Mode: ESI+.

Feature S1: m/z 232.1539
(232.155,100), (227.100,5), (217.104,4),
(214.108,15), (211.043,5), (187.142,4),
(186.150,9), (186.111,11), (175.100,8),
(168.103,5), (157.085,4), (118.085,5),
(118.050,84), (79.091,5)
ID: Tentative composition C11H22NO4+. RT = 2.2 min.
Peak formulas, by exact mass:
  232.155 = C11H22NO4+ precursor
  186.150 = C10H20NO2+
  186.111 = C9H16NO3+
  168.103 = C9H14NO2+
  157.085 = C8H13O3+
  118.085 = C5H12NO2+
  118.050 = C4H8NO3+

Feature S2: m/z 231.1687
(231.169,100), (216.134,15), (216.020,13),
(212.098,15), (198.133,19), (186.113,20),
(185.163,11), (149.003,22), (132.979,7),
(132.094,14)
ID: Composition C11H23N2O3+; not identified further. A better scan would help confirm this. RT = 1.2 min

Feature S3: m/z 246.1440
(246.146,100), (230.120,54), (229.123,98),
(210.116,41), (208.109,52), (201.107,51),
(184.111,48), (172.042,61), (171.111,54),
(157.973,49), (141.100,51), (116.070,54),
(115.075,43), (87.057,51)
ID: Tentative composition C10H20N3O4+. A better scan would help confirm this. RT = 0.8 min

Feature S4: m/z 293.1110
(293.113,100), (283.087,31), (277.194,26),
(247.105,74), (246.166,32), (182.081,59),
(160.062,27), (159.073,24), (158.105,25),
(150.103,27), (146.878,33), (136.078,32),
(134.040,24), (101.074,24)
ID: Losses from the precursor: CH2O2 to 247.105. Formula: undetermined. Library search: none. RT = 1.8 min

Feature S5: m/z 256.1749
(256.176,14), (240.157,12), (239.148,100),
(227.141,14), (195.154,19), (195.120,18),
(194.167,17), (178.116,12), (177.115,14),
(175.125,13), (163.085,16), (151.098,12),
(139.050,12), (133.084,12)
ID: Losses from the precursor: NH3 to 239.148. Ranked ion formulas (unconfirmed): C14H26NOS+, score 0.08. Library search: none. RT = 1.8 min

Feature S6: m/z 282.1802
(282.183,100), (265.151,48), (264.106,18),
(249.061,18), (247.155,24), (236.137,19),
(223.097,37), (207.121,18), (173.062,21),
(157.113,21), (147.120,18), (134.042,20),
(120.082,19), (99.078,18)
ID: Tentative composition C14H24N3O3+. This ion alone may not settle the call. Much of the strong signal is not assigned to this ion. RT = 2.0 min

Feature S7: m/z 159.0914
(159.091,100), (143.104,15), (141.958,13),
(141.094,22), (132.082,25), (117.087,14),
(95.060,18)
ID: Tentative composition C10H11N2+. RT = 1.3 min

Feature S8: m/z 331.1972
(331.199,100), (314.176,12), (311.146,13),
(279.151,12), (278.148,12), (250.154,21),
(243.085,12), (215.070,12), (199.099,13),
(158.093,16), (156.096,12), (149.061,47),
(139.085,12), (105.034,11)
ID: Formula: undetermined. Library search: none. RT = 2.0 min

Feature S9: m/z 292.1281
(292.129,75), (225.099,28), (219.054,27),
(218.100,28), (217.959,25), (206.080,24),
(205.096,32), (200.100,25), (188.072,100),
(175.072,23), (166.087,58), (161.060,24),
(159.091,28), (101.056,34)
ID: Tentative composition C14H18N3O4+. A better scan would help confirm this. RT = 1.9 min.
Structure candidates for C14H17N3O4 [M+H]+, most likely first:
  24% NC(CO)C(=O)NC(Cc1c[nH]c2ccccc12)C(=O)O
  76% not listed
Peak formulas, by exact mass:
  292.129 = C14H18N3O4+ precursor
  206.080 = C11H12NO3+
  205.096 = C11H13N2O2+
  188.072 = C11H10NO2+
  175.072 = C6H11N2O4+
  166.087 = C9H12NO2+
  161.060 = C10H9O2+
  159.091 = C10H11N2+

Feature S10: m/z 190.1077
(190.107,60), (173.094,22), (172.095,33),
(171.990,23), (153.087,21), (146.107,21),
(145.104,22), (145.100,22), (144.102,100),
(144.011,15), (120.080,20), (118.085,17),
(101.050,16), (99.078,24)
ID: Tentative composition C8H16NO4+. RT = 2.0 min

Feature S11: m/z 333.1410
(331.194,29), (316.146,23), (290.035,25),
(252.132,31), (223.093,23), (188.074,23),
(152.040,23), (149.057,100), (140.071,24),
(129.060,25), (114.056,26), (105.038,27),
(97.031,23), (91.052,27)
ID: Low-mass fragments fit 114.056 C5H8NO2+. Formula: undetermined. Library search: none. RT = 2.0 min

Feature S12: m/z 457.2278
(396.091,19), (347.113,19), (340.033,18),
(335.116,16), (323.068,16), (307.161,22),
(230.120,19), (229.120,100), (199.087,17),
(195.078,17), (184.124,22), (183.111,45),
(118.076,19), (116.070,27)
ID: Tentative composition C20H33N4O8+. This ion alone may not settle the call. RT = 1.4 min.
Peak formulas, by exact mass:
  335.116 = C17H19O7+
  307.161 = C11H23N4O6+
  229.120 = C10H17N2O4+
  199.087 = C12H11N2O+
  195.078 = C9H11N2O3+
  116.070 = C5H10NO2+

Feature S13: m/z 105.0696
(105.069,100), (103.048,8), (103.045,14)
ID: Tentative composition C8H9+. This ion alone may not settle the call. RT = 0.9 min

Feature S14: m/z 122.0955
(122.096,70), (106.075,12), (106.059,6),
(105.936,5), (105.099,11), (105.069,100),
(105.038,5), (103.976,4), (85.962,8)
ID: Composition C8H12N+; not identified further. A better scan would help confirm this. RT = 0.9 min.
Peak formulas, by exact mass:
  122.096 = C8H12N+ precursor
  105.069 = C8H9+

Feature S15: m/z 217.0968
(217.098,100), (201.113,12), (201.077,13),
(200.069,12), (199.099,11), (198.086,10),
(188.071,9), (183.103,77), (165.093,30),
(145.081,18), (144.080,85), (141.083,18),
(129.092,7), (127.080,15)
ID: C12H13N2O2+; most likely C12H12N2O2 as [M+H]+. No structure assigned. RT = 1.9 min

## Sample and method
Sample origin: Homo sapiens
Acquired on: maXis
Sample metadata: method: reverse phase C18, positive ESI, Maxis Impact II; material: skin swab, armpit; clinical group: healthy; time: Week 12
Study: Lululemon clothes study
MassIVE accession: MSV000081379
